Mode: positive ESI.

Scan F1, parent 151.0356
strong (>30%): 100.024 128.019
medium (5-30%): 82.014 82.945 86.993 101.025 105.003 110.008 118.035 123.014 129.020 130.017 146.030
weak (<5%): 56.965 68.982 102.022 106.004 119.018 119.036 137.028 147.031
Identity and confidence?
Reads as magnesium adduct ion (MgC5H7N2O2+). Observed at 0.2 min.

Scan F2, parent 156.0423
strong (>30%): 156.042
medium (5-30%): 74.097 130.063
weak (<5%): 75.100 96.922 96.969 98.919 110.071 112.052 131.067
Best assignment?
Neutral losses: CO2 to 112.052. No confident formula. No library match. Observed at 0.2 min.

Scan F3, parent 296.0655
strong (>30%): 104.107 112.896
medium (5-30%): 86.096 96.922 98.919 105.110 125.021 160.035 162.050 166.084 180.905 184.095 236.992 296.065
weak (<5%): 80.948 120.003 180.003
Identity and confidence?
Likely Glycero-3-phosphocholine, C[N+](C)(C)CCOP(=O)([O-])OCC(O)CO (C8H20NO6P, [M+K]+). Likely class: Glycerophospholipids. This scan alone may not settle the call. Observed at 0.3 min.
Ranked candidates for C8H20NO6P [M+K]+: Glycero-3-phosphocholine, C[N+](C)(C)CCOP(=O)([O-])OCC(O)CO, p=88%; none of these, p=12%
Annotated peaks: 296.065 = C8H20KNO6P+ (precursor); 236.992 = C5H11KO6P+ (*CCOP(=O)([O-])OCC(O)CO); 104.107 = C5H14NO+ choline; 86.096 = C5H12N+

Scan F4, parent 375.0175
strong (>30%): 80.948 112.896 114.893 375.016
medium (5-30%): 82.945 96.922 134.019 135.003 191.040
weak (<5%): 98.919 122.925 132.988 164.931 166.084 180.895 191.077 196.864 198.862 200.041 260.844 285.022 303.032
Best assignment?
Likely inorganic or metal-containing ion. Observed at 0.3 min.

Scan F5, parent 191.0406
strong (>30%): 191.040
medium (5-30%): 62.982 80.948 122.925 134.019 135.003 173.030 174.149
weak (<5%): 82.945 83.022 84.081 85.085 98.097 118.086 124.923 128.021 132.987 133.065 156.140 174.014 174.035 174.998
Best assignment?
Neutral losses: NH3 to 174.014, H2O to 173.030. No confident formula. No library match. Observed at 0.3 min.

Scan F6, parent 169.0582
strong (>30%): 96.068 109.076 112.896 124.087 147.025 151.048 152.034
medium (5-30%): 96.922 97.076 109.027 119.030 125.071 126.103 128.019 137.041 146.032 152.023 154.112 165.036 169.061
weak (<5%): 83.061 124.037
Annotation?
Composition C5H10N2NaO3+; not identified further. Some main peaks are unassigned, so the spectrum may be mixed. Observed at 0.3 min.

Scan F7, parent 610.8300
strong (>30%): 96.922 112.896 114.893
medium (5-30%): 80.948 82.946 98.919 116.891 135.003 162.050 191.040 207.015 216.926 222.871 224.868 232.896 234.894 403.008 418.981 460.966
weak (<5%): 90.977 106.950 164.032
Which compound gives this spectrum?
Likely inorganic or metal-containing ion. Observed at 0.3 min.

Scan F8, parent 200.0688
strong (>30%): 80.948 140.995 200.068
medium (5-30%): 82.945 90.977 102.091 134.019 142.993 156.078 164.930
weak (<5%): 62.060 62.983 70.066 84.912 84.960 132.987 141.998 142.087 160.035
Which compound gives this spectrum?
Likely formula C7H15NO3 ([M+K]+, ion C7H15KNO3+). Another ion of the same compound would help confirm this. Observed at 0.3 min.
Annotated peaks: 200.068 = C7H15KNO3+ (precursor); 156.078 = C6H15KNO+; 140.995 = C4H6KO3+; 102.091 = C5H12NO+

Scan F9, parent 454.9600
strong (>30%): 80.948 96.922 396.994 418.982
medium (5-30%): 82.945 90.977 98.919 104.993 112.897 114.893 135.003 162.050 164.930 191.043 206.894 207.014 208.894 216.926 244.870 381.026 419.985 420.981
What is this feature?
Likely inorganic or metal-containing ion. Observed at 0.3 min.

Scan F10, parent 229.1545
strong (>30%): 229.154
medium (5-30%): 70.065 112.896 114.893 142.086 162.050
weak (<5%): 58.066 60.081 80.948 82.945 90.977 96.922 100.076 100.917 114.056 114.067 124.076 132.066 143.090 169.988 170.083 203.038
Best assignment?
Composition C11H21N2O3+; not identified further. This scan alone may not settle the call. Observed at 0.3 min.

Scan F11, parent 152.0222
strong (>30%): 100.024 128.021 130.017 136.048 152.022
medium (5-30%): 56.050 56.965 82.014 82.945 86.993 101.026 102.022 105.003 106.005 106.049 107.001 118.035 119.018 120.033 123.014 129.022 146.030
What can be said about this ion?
Neutral losses: H2S to 118.035. No confident formula. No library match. Observed at 0.3 min.

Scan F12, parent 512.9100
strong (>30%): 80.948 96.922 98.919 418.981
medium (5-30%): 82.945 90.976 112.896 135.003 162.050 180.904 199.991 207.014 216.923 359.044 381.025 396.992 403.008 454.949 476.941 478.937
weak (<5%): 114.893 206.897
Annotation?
Likely inorganic or metal-containing ion. Observed at 0.3 min.

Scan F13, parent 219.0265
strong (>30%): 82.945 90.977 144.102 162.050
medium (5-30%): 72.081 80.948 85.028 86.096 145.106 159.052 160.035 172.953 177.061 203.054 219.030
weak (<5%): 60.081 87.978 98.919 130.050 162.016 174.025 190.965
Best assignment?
Low-mass fragments fit 85.028 C4H5O2+. No confident formula. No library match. Observed at 0.3 min.

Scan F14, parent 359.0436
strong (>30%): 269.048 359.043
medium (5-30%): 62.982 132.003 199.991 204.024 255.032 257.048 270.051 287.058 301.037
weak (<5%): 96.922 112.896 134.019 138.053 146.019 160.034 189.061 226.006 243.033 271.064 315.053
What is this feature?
Candidate ion formulas, none certain: C15H11N4O5S+ (90% of fragment height). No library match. Observed at 0.3 min.

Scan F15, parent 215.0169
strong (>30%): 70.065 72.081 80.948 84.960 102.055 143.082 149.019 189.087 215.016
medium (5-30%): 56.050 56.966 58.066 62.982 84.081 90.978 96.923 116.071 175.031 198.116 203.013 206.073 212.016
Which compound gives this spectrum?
No confident formula. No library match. Observed at 0.4 min.

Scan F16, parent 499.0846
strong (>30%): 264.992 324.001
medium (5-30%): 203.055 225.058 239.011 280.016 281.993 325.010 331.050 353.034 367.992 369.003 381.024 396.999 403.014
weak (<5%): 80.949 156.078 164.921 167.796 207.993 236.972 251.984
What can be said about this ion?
Reads as iron adduct ion (FeC16H29NO11S+). Observed at 0.4 min.

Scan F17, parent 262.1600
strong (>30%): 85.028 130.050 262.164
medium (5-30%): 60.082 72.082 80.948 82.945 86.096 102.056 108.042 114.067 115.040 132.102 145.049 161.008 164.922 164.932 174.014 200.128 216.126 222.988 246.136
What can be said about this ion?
Low-mass fragments fit 86.096 C5H12N+, 85.028 C4H5O2+, 72.082 C4H10N+, 60.082 C3H10N+. No confident formula. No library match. Observed at 0.4 min.

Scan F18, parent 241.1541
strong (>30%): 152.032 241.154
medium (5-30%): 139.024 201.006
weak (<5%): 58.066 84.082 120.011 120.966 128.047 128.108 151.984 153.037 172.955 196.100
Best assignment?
Ion formula probably C12H21N2O3+. This spectrum alone may not be enough to confirm it. Observed at 0.4 min.

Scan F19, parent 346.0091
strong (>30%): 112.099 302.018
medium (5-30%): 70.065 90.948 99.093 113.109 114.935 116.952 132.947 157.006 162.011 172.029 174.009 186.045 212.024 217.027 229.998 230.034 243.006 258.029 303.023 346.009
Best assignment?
Neutral losses: CO2 to 302.018. Low-mass fragments fit 99.093 C5H11N2+, 70.065 C4H8N+. No confident formula. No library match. Observed at 0.4 min.

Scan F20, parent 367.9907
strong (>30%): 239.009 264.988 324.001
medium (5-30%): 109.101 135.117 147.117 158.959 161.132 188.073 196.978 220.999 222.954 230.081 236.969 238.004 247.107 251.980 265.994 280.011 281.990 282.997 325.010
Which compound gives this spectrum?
Likely metal adduct ion. Observed at 0.4 min.

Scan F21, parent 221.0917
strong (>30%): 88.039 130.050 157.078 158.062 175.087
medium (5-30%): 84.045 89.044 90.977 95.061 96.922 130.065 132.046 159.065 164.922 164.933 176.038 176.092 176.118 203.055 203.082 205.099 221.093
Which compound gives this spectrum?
Likely formula C11H12N2O3 ([M+H]+, ion C11H13N2O3+). This scan alone may not settle the call. Observed at 0.4 min.
Ranked candidates for C11H12N2O3 [M+H]+: Oxindolylalanine, NC(CC1C(=O)Nc2ccccc21)C(=O)O, p=38%; O=CC1CC2(O)c3ccccc3NC2(O)N1, p=6%; 2-amino-3-(3-hydroxyindol-3-yl)propanoic acid, NC(CC1(O)C=Nc2ccccc21)C(=O)O, p=3%; O=C(O)C1CC2(O)c3ccccc3NC2N1, p=3%; none of these, p=50%
Annotated peaks: 221.093 = C11H13N2O3+ (precursor); 203.082 = C11H11N2O2+; 175.087 = C10H11N2O+; 130.065 = C9H8N+; 130.050 = C5H8NO3+; 95.061 = C5H7N2+; 88.039 = C3H6NO2+; 84.045 = C4H6NO+

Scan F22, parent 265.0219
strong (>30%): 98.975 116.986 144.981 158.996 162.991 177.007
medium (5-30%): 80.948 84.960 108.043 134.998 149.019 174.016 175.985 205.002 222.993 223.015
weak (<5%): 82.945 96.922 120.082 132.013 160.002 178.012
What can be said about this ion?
Reads as calcium adduct ion (CaC5H14O8Na+). Observed at 0.4 min.

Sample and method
Sample origin: Homo sapiens
Acquired on: Q Exactive
Preparation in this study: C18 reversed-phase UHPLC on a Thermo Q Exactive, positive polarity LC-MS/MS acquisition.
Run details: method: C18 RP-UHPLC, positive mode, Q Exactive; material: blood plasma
Study: ONR HumanStudy
Keywords: Sleep
